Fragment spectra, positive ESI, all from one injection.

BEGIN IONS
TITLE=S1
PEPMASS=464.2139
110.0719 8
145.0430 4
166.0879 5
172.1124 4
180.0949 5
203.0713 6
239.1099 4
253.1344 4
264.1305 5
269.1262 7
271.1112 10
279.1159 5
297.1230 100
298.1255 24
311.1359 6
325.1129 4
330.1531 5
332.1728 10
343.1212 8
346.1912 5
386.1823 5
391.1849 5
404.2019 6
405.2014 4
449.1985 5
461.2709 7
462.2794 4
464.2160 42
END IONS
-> Likely formula C26H29N3O5 ([M+H]+, ion C26H30N3O5+). Likely class: Tetrapyrroles and derivatives. (p = 0.80). RT 4.2 min.
Assigned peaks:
  464.2160 precursor
  391.1849 C25H27O4+ (CH3N3O lost)
  386.1823 C24H24N3O2+ (C2H6O3 lost)
  346.1912 C22H24N3O+
  332.1728 C21H22N3O+
  311.1359 C18H19N2O3+
  271.1112 C20H15O+
  269.1262 C16H17N2O2+
  264.1305 C13H18N3O3+
  203.0713 C12H11O3+
  172.1124 C12H14N+
  110.0719 C5H8N3+

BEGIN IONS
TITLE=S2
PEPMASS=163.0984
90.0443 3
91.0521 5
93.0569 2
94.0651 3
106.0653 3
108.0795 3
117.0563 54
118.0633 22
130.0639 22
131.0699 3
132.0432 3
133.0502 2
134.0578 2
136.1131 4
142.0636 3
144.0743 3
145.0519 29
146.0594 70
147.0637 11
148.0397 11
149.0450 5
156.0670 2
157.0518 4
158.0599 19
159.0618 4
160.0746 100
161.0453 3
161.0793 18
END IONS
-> Neutral losses: C2H6O to 117.0563. Tentative formulas, best first: C8H11N4+ (51% of fragment height). RT 2.9 min.

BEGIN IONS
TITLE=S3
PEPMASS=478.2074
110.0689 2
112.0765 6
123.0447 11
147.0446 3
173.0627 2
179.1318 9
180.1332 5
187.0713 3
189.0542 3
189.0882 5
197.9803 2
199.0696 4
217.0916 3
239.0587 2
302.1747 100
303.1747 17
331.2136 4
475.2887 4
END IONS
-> Likely formula C24H31NO9 ([M+H]+, ion C24H32NO9+). Likely class: Organooxygen compounds. (p = 0.86). RT 4.4 min.
Assigned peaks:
  303.1747 C22H23O+
  302.1747 C18H24NO3+
  189.0882 C12H13O2+
  123.0447 C7H7O2+
  112.0765 C6H10NO+

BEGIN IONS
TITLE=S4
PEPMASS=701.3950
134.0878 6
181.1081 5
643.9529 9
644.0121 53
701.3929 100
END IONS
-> Tentative composition C30H62NaO16+. Another ion of the same compound would help confirm this. RT 3.6 min.

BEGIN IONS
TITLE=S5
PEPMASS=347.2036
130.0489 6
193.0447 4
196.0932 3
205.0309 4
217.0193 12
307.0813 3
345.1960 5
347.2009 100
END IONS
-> Tentative composition C20H28NO4+. What was isolated is the M+1 isotope of that ion. RT 3.2 min.

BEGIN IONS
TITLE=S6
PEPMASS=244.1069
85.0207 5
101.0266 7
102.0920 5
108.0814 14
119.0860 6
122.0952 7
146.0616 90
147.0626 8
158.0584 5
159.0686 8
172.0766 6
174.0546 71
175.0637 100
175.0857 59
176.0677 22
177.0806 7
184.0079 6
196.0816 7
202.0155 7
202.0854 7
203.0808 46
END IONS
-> Likely calcium adduct ion: CaC9H20N2O3+. (p = 0.60). RT 2.0 min.

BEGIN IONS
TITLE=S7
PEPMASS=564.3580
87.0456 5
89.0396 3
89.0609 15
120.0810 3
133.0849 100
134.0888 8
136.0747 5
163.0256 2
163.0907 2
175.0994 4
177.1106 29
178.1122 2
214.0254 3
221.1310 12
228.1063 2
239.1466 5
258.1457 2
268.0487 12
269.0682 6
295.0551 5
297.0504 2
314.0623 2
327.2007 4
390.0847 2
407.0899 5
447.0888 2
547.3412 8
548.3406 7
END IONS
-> [M+NH4]+ of C24H50O13, probably dodecaethylene glycol, OCCOCCOCCOCCOCCOCCOCCOCCOCCOCCOCCOCCO. Likely class: Organooxygen compounds. (p = 0.75). RT 3.3 min.
Assigned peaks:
  327.2007 C14H31O8+ (piece *OCCOCCOCCOCCOCCOCCOCCO)
  239.1466 C10H23O6+ (piece *OCCOCCOCCOCCOCCO)
  221.1310 C17H17+
  177.1106 C8H17O4+ (piece *CCOCCOCCOCCO)
  133.0849 C6H13O3+ (piece *CCOCCOCCO)
  89.0609 C4H9O2+ (piece *CCOCCO)
Possible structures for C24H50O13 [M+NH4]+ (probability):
  dodecaethylene glycol, OCCOCCOCCOCCOCCOCCOCCOCCOCCOCCOCCOCCO 0.75
  something else 0.25

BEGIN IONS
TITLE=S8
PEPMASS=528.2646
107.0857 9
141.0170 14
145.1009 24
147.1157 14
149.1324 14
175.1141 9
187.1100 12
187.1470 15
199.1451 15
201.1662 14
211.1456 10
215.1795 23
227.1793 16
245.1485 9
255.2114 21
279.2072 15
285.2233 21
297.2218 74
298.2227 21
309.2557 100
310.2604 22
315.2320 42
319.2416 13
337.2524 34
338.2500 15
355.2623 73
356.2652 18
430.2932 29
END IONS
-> Likely formula C26H41NO8S ([M+H]+, ion C26H42NO8S+). Likely class: Steroids and steroid derivatives. This scan alone may not settle the call. (p = 0.71). RT 4.5 min.
Assigned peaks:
  430.2932 C26H40NO4+ (H2O4S lost)
  309.2557 C23H33+
  279.2072 C21H27+
  211.1456 C16H19+
  201.1662 C12H25S+
  199.1451 C15H19+
  187.1470 C14H19+
  187.1100 C13H15O+
  175.1141 C9H19OS+
  149.1324 C11H17+
  147.1157 C11H15+
  145.1009 C11H13+
  141.0170 C6H5O4+
  107.0857 C8H11+

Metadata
Source: Homo sapiens
Mass spectrometer: maXis
Sample: material: plasma
Project: S aureus infection biomarkers
